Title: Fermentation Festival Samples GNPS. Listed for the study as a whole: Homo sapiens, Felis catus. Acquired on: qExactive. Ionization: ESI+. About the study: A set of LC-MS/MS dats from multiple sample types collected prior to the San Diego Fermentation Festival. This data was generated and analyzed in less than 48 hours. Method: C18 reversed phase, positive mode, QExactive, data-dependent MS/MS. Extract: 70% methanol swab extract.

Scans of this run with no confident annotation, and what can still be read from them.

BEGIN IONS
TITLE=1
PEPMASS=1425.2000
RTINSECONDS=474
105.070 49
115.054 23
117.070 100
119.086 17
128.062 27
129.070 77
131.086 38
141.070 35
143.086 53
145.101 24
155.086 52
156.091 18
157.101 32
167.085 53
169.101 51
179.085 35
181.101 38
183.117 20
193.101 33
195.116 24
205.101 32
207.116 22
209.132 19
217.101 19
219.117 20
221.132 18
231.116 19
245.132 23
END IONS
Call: Fragments with one fitting formula: 169.101 C13H13+, 157.101 C12H13+, 155.086 C12H11+, 145.101 C11H13+, 143.086 C11H11+, 141.070 C11H9+, 131.086 C10H11+, 129.070 C10H9+, 119.086 C9H11+, 117.070 C9H9+, 115.054 C9H7+, 105.070 C8H9+.

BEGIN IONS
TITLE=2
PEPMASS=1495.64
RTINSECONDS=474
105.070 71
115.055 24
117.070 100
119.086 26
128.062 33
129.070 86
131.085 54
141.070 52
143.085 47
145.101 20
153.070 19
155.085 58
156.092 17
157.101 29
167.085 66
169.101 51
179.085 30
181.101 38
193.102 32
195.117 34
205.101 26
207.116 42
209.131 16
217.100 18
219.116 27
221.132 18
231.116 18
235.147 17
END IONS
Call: Fragments with one fitting formula: 169.101 C13H13+, 157.101 C12H13+, 155.085 C12H11+, 145.101 C11H13+, 143.085 C11H11+, 141.070 C11H9+, 131.085 C10H11+, 129.070 C10H9+, 119.086 C9H11+, 117.070 C9H9+, 115.055 C9H7+, 105.070 C8H9+.

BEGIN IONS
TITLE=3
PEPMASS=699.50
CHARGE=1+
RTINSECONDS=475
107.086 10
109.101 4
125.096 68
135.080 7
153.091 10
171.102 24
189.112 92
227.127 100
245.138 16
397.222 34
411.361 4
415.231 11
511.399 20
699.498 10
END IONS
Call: Fragments with one fitting formula: 125.096 C8H13O+, 107.086 C8H11+.

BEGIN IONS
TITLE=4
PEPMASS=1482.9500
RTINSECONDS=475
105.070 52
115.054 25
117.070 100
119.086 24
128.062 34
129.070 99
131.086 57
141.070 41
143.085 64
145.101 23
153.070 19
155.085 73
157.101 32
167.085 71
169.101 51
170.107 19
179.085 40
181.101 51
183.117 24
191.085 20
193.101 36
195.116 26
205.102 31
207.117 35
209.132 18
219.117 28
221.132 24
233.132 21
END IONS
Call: Fragments with one fitting formula: 169.101 C13H13+, 157.101 C12H13+, 155.085 C12H11+, 145.101 C11H13+, 143.085 C11H11+, 141.070 C11H9+, 131.086 C10H11+, 129.070 C10H9+, 119.086 C9H11+, 117.070 C9H9+, 115.054 C9H7+, 105.070 C8H9+.

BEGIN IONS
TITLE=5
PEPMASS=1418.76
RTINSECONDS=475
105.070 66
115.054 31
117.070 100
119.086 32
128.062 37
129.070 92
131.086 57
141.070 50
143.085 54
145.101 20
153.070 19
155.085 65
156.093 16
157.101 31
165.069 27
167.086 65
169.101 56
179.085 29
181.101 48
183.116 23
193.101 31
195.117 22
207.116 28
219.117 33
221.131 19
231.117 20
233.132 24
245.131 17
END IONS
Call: Fragments with one fitting formula: 169.101 C13H13+, 157.101 C12H13+, 155.085 C12H11+, 145.101 C11H13+, 143.085 C11H11+, 141.070 C11H9+, 131.086 C10H11+, 129.070 C10H9+, 119.086 C9H11+, 117.070 C9H9+, 115.054 C9H7+, 105.070 C8H9+.

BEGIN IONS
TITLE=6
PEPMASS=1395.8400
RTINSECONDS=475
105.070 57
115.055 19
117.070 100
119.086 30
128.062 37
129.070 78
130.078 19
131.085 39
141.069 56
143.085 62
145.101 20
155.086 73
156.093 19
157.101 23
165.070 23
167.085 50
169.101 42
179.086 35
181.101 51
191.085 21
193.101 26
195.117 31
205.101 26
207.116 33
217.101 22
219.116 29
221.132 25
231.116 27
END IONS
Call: Fragments with one fitting formula: 169.101 C13H13+, 157.101 C12H13+, 155.086 C12H11+, 145.101 C11H13+, 143.085 C11H11+, 141.069 C11H9+, 131.085 C10H11+, 129.070 C10H9+, 119.086 C9H11+, 117.070 C9H9+, 115.055 C9H7+, 105.070 C8H9+.

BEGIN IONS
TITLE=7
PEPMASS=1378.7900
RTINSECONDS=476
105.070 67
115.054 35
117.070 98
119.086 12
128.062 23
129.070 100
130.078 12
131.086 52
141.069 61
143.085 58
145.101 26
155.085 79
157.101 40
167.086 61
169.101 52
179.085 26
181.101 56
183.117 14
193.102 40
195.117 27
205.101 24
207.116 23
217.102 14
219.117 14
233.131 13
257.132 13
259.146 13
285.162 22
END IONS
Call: Fragments with one fitting formula: 169.101 C13H13+, 157.101 C12H13+, 155.085 C12H11+, 145.101 C11H13+, 143.085 C11H11+, 141.069 C11H9+, 131.086 C10H11+, 129.070 C10H9+, 119.086 C9H11+, 117.070 C9H9+, 115.054 C9H7+, 105.070 C8H9+.

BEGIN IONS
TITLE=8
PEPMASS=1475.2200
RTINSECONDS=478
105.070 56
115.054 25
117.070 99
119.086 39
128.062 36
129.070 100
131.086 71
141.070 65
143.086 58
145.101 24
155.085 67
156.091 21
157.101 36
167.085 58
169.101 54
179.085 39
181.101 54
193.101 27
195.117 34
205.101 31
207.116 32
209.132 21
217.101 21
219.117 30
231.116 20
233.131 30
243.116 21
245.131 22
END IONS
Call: Fragments with one fitting formula: 169.101 C13H13+, 157.101 C12H13+, 155.085 C12H11+, 145.101 C11H13+, 143.086 C11H11+, 141.070 C11H9+, 131.086 C10H11+, 129.070 C10H9+, 119.086 C9H11+, 117.070 C9H9+, 115.054 C9H7+, 105.070 C8H9+.

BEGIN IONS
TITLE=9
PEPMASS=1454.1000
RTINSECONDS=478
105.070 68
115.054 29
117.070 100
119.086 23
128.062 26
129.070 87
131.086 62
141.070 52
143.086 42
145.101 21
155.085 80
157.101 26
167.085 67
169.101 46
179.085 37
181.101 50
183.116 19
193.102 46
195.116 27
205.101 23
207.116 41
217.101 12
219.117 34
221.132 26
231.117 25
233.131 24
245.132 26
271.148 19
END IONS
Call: Fragments with one fitting formula: 169.101 C13H13+, 157.101 C12H13+, 155.085 C12H11+, 145.101 C11H13+, 143.086 C11H11+, 141.070 C11H9+, 131.086 C10H11+, 129.070 C10H9+, 119.086 C9H11+, 117.070 C9H9+, 115.054 C9H7+, 105.070 C8H9+.

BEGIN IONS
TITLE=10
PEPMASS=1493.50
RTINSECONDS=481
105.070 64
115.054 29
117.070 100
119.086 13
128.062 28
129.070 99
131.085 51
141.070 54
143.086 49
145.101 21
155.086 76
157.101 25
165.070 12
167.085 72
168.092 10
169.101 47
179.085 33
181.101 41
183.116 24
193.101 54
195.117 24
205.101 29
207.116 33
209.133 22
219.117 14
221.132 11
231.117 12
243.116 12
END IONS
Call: Fragments with one fitting formula: 169.101 C13H13+, 157.101 C12H13+, 155.086 C12H11+, 145.101 C11H13+, 143.086 C11H11+, 141.070 C11H9+, 131.085 C10H11+, 129.070 C10H9+, 119.086 C9H11+, 117.070 C9H9+, 115.054 C9H7+, 105.070 C8H9+.

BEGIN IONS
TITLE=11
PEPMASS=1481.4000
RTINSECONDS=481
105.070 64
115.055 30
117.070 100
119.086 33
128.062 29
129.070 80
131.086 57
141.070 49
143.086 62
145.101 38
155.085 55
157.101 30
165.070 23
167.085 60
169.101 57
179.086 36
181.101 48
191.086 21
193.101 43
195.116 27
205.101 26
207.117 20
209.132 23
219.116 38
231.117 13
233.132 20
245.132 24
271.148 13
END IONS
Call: Fragments with one fitting formula: 169.101 C13H13+, 157.101 C12H13+, 155.085 C12H11+, 145.101 C11H13+, 143.086 C11H11+, 141.070 C11H9+, 131.086 C10H11+, 129.070 C10H9+, 119.086 C9H11+, 117.070 C9H9+, 115.055 C9H7+, 105.070 C8H9+.

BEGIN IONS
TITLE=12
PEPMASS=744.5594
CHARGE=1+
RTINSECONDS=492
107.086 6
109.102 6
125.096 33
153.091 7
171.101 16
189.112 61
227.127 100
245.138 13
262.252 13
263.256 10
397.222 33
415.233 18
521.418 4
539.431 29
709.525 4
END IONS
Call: Fragments with one fitting formula: 125.096 C8H13O+, 109.102 C8H13+, 107.086 C8H11+.

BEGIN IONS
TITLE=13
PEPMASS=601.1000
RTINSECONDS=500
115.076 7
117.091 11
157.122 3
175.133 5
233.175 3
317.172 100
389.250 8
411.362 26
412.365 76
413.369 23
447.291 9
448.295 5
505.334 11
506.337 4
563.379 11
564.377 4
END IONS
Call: Fragments with one fitting formula: 117.091 C6H13O2+, 115.076 C6H11O2+.

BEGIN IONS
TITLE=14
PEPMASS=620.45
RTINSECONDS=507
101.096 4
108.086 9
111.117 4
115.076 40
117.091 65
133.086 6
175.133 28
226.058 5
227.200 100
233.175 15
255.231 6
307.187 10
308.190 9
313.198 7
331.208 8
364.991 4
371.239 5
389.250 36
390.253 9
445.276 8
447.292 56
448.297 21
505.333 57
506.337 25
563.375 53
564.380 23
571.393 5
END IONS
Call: Fragments with one fitting formula: 133.086 C6H13O3+, 117.091 C6H13O2+, 115.076 C6H11O2+.

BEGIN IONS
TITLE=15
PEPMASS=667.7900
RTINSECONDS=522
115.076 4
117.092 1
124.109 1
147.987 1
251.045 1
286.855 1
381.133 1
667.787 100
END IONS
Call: Fragments with one fitting formula: 117.092 C6H13O2+, 115.076 C6H11O2+.

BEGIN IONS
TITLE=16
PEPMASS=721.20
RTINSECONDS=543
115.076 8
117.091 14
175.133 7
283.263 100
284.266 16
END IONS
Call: Fragments with one fitting formula: 117.091 C6H13O2+, 115.076 C6H11O2+.

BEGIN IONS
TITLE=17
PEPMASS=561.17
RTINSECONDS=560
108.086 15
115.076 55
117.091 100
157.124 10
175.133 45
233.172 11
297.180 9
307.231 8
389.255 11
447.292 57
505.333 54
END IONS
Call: Fragments with one fitting formula: 117.091 C6H13O2+, 115.076 C6H11O2+.

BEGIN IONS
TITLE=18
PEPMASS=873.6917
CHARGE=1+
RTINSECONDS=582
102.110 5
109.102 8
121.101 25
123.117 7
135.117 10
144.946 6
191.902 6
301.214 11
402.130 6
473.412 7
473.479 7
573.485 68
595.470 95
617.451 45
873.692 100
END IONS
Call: Fragments with one fitting formula: 135.117 C10H15+, 123.117 C9H15+, 121.101 C9H13+.

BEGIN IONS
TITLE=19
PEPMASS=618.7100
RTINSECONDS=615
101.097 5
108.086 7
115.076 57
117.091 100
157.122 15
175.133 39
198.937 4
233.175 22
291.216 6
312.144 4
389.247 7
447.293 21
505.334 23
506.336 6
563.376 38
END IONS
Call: Fragments with one fitting formula: 157.122 C9H17O2+, 117.091 C6H13O2+, 115.076 C6H11O2+, 101.097 C6H13O+.
